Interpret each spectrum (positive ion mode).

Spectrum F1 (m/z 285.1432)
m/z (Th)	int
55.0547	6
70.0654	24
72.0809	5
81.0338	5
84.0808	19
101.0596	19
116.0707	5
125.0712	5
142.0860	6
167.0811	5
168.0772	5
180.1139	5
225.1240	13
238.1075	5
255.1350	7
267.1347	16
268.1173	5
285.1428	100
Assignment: Ion C13H21N2O5+, likely [M+H]+ of C13H20N2O5; structure open. Estimated probability 0.71. Retention 25 s.
Peak formulas, by exact mass: 55.0547 = C4H7+ | 70.0654 = C4H8N+ | 72.0809 = C4H10N+ | 81.0338 = C5H5O+ | 84.0808 = C5H10N+ | 101.0596 = C5H9O2+ | 116.0707 = C5H10NO2+ | 125.0712 = C6H9N2O+ | 142.0860 = C7H12NO2+ | 167.0811 = C8H11N2O2+ | 168.0772 = C9H12O3+• | 180.1139 = C11H16O2+• | 225.1240 = C11H17N2O3+ | 238.1075 = C12H16NO4+ | 267.1347 = C13H19N2O4+ | 268.1173 = C13H18NO5+ | 285.1428 = precursor

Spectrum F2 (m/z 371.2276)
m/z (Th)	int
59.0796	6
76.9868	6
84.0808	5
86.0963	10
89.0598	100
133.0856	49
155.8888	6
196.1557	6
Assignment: Low-mass fragments fit 133.0856 C6H13O3+, 89.0598 C4H9O2+, 86.0963 C5H12N+. No formula scored well. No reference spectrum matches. Retention 147 s.

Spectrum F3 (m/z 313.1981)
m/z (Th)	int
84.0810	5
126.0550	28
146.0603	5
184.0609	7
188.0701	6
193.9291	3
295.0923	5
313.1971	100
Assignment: Low-mass fragments fit 84.0810 C5H10N+. No formula scored well. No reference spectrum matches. Retention 164 s.

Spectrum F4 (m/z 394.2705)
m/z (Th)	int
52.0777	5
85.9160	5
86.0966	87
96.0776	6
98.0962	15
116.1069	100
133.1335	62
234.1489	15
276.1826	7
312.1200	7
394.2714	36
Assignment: Ranked ion formulas (unconfirmed): C21H36N3O4+, score 0.50. The first would be C21H35N3O4 as [M+H]+. If C21H36N3O4+: peaks explained: 234.1489 C14H20NO2+, 133.1335 C6H17N2O+, 116.1069 C6H14NO+, 98.0962 C6H12N+, 86.0966 C5H12N+. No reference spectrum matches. Retention 169 s.

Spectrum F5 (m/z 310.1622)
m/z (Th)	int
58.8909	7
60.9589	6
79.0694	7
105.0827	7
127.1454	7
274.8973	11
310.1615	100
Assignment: Ion formula probably C20H24NS+. Retention 173 s.

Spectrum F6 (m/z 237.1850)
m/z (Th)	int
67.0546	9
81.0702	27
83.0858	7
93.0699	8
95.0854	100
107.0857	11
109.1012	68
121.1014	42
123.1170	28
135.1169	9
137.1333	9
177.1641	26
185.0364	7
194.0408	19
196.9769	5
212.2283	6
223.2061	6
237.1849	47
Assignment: Ion C15H25O2+, likely [M+H]+ of C15H24O2; structure open. Estimated probability 0.84. Retention 206 s.
Peak formulas, by exact mass: 67.0546 = C5H7+ | 81.0702 = C6H9+ | 83.0858 = C6H11+ | 93.0699 = C7H9+ | 95.0854 = C7H11+ | 107.0857 = C8H11+ | 109.1012 = C8H13+ | 121.1014 = C9H13+ | 123.1170 = C9H15+ | 135.1169 = C10H15+ | 137.1333 = C10H17+ | 177.1641 = C13H21+ | 237.1849 = precursor

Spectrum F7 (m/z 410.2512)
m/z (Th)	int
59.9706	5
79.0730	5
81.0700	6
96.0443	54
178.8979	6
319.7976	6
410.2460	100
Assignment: Low-mass fragments fit 96.0443 C5H6NO+, 81.0700 C6H9+. Ranked ion formulas (unconfirmed): C26H36NOS+, score 0.14. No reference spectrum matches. Retention 264 s.

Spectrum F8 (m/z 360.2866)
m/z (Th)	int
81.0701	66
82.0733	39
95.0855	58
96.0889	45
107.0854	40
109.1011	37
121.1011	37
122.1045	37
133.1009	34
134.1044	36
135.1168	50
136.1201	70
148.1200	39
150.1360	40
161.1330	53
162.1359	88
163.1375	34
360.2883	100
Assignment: Low-mass fragments fit 135.1168 C10H15+, 133.1009 C10H13+, 121.1011 C9H13+, 109.1011 C8H13+, 107.0854 C8H11+, 95.0855 C7H11+, 81.0701 C6H9+. No formula scored well. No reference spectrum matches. Retention 307 s.

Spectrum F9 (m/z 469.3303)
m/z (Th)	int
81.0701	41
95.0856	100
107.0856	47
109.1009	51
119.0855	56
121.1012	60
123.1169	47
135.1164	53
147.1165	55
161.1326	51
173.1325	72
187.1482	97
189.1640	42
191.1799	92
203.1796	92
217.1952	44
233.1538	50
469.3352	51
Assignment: Ranked ion formulas (unconfirmed): C30H45O4+, score 0.84. If C30H45O4+: peaks explained: 233.1538 C15H21O2+, 217.1952 C16H25+, 203.1796 C15H23+, 191.1799 C14H23+, 189.1640 C14H21+, 187.1482 C14H19+, 173.1325 C13H17+, 161.1326 C12H17+, 147.1165 C11H15+, 135.1164 C10H15+, 123.1169 C9H15+, 121.1012 C9H13+, 119.0855 C9H11+, 109.1009 C8H13+, 107.0856 C8H11+, 95.0856 C7H11+, 81.0701 C6H9+. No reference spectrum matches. Retention 323 s.

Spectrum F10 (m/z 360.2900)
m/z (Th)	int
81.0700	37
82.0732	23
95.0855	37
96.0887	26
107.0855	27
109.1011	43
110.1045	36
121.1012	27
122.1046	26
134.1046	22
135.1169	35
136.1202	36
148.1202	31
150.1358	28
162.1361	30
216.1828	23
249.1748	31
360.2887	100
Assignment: Low-mass fragments fit 135.1169 C10H15+, 121.1012 C9H13+, 109.1011 C8H13+, 107.0855 C8H11+, 95.0855 C7H11+, 81.0700 C6H9+. Ranked ion formulas (unconfirmed): C23H38NO2+, score 0.09. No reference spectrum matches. Retention 348 s.

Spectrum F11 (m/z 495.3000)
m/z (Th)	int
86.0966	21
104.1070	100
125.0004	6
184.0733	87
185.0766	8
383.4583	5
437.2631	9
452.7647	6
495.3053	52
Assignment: Low-mass fragments fit 104.1070 C5H14NO+, 86.0966 C5H12N+. No formula scored well. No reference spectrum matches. Retention 350 s.

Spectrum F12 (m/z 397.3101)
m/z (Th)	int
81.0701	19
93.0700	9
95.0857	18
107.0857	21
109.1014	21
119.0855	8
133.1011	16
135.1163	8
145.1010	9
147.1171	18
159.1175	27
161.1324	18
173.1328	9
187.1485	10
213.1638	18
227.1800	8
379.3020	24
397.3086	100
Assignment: Composition C27H41O2+; not identified further. A better scan would help confirm this. Estimated probability 0.96. Retention 379 s.
Peak formulas, by exact mass: 81.0701 = C6H9+ | 93.0700 = C7H9+ | 95.0857 = C7H11+ | 107.0857 = C8H11+ | 109.1014 = C8H13+ | 119.0855 = C9H11+ | 133.1011 = C10H13+ | 135.1163 = C10H15+ | 145.1010 = C11H13+ | 147.1171 = C11H15+ | 159.1175 = C12H15+ | 161.1324 = C12H17+ | 173.1328 = C13H17+ | 187.1485 = C14H19+ | 213.1638 = C16H21+ | 227.1800 = C17H23+ | 397.3086 = precursor

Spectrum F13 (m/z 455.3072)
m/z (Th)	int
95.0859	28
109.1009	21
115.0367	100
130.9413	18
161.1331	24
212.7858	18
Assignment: Low-mass fragments fit 161.1331 C12H17+, 109.1009 C8H13+, 95.0859 C7H11+. No formula scored well. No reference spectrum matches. Retention 419 s.

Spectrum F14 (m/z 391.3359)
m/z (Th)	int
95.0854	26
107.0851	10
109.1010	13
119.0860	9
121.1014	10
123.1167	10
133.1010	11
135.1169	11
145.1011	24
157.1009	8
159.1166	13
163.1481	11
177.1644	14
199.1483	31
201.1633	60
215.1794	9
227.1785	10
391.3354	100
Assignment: Ion formula probably C29H43+. Another ion of the same compound would help confirm this. Estimated probability 0.89. Retention 480 s.
Peak formulas, by exact mass: 95.0854 = C7H11+ | 107.0851 = C8H11+ | 109.1010 = C8H13+ | 119.0860 = C9H11+ | 121.1014 = C9H13+ | 123.1167 = C9H15+ | 133.1010 = C10H13+ | 135.1169 = C10H15+ | 145.1011 = C11H13+ | 157.1009 = C12H13+ | 159.1166 = C12H15+ | 163.1481 = C12H19+ | 177.1644 = C13H21+ | 199.1483 = C15H19+ | 201.1633 = C15H21+ | 215.1794 = C16H23+ | 227.1785 = C17H23+ | 391.3354 = precursor

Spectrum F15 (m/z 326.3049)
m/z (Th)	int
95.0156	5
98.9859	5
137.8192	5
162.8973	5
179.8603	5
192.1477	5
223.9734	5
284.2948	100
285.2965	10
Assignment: Ion C20H40NO2+, likely [M+H]+ of C20H39NO2; structure open. Estimated probability 0.70. Retention 487 s.
Peak formulas, by exact mass: 284.2948 = C18H38NO+

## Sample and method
Species: Rattus norvegicus
Acquired on: Q Exactive
Sample: setting: site MI; extract: 50% MeOH; method: C18 reverse phase, positive mode, Q Exactive; material: cecum
Data set: CMI - SEED - Cecum Metabolomics
MassIVE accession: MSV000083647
